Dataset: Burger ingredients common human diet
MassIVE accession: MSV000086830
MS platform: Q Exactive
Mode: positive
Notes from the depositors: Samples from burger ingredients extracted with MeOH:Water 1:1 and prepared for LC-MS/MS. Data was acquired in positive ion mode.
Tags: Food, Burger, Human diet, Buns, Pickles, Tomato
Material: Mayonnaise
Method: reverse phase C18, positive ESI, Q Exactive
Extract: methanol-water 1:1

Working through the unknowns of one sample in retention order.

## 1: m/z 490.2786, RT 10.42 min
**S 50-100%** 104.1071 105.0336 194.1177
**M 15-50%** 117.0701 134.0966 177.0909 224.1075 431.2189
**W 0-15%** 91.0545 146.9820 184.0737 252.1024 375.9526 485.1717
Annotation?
Ranked ion formulas (unconfirmed): C25H41NNaO7+ (74% of fragment height).

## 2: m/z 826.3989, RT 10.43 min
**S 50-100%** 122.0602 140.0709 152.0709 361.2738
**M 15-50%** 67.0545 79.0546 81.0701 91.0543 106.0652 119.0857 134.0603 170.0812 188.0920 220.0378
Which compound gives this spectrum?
Unassigned.

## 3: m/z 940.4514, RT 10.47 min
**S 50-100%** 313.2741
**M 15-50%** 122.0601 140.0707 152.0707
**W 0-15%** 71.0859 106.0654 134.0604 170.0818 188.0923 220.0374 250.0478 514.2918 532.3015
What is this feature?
No confident match or formula.

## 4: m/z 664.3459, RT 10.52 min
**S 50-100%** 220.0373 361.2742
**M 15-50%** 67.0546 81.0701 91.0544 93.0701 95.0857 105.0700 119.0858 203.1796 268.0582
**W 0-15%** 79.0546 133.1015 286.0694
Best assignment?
Ion C31H55NO12P+, likely [M+H]+ of C31H54NO12P; structure open.
Peak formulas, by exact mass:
  67.0546 C5H7+
  79.0546 C6H7+
  81.0701 C6H9+
  91.0544 C7H7+
  93.0701 C7H9+
  95.0857 C7H11+
  105.0700 C8H9+
  119.0858 C9H11+
  133.1015 C10H13+
  203.1796 C15H23+
  220.0373 C7H11NO5P+
  268.0582 C8H15NO7P+
  286.0694 C8H17NO8P+
  361.2742 C23H37O3+
Possible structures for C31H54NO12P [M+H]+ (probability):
  CCCCCC=CCC=CCC=CCC=CCCCC(=O)OC(CO)COP(=O)(O)OCCNCC1(O)OCC(O)C(O)C1O (in silico) (15%)
  CCCCCC=CCC=CCC=CCC=CCCCC(=O)OCC(O)COP(=O)(O)OCCNCC1(O)OCC(O)C(O)C1O (in silico) (3%)
  not listed (82%)

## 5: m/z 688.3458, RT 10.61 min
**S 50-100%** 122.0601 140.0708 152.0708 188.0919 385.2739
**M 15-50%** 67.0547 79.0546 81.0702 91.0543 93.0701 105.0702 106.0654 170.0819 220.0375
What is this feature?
Tentatively CCC=CCC=CCC=CCC=CCC=CCC=CCCC(=O)OC(CO)COP(=O)(O)OCCNCC1(O)OCC(O)C(O)C1O or a related isomer (C33H54NO12P, [M+H]+).
Peak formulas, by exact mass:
  67.0547 C5H7+
  79.0546 C6H7+
  81.0702 C6H9+
  91.0543 C7H7+
  93.0701 C7H9+
  105.0702 C8H9+
  106.0654 C7H8N+
  122.0601 C7H8NO+
  140.0708 C7H10NO2+
  152.0708 C8H10NO2+
  170.0819 C8H12NO3+
  188.0919 C8H14NO4+
  220.0375 C7H11NO5P+
  385.2739 C25H37O3+
Possible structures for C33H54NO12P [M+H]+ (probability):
  CCC=CCC=CCC=CCC=CCC=CCC=CCCC(=O)OCC(O)COP(=O)(O)OCCNCC1(O)OCC(O)C(O)C1O (30%)
  CCC=CCC=CCC=CCC=CCC=CCC=CCCC(=O)OC(CO)COP(=O)(O)OCCNCC1(O)OCC(O)C(O)C1O (29%)
  not listed (41%)

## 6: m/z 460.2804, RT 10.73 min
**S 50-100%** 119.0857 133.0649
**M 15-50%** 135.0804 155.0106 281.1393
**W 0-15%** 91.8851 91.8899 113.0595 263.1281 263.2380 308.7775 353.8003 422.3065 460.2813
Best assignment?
Ranked ion formulas (unconfirmed): C21H44NNaO6P+ (69% of fragment height); C25H38N3O5+ (62% of fragment height). If right, neutral C21H44NO6P, [M+Na]+. Under C21H44NNaO6P+: peaks explained: 263.2380 C18H31O+, 135.0804 C9H11O+, 133.0649 C9H9O+, 119.0857 C9H11+, 113.0595 C6H9O2+.

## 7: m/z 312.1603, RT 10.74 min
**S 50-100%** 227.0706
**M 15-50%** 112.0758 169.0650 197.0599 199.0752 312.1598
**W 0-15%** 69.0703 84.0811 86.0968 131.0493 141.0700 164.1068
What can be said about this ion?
Likely Piperettine, O=C(C=CC=CC=Cc1ccc2c(c1)OCO2)N1CCCCC1 (C19H21NO3, [M+H]+). Class: Benzodioxoles.
Peak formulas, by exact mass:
  69.0703 C5H9+
  84.0811 C5H10N+ tetrahydropyridinium (piperidine type)
  86.0968 C5H12N+
  112.0758 C6H10NO+
  131.0493 C9H7O+ loss of C10H15NO2
  141.0700 C11H9+ loss of C8H13NO3
  164.1068 C10H14NO+ loss of C9H8O2
  169.0650 C12H9O+ loss of C7H13NO2
  197.0599 C13H9O2+ loss of C6H13NO
  199.0752 C13H11O2+ loss of C6H11NO
  227.0706 C14H11O3+ loss of C5H11N
  312.1598 precursor
Possible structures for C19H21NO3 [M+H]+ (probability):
  Piperettine, O=C(C=CC=CC=Cc1ccc2c(c1)OCO2)N1CCCCC1 (71%)
  not listed (29%)

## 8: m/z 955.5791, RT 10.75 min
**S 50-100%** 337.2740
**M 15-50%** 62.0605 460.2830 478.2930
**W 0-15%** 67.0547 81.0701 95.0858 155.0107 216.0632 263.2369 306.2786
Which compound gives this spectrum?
Tentative composition C46H89N2O14P2+. Class: Glycerophospholipids.
Peak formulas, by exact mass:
  62.0605 C2H8NO+
  67.0547 C5H7+
  81.0701 C6H9+
  95.0858 C7H11+
  155.0107 C3H8O5P+
  216.0632 C5H15NO6P+
  263.2369 C18H31O+
  306.2786 C20H36NO+
  337.2740 C21H37O3+
  460.2830 C23H43NO6P+
  478.2930 C23H45NO7P+
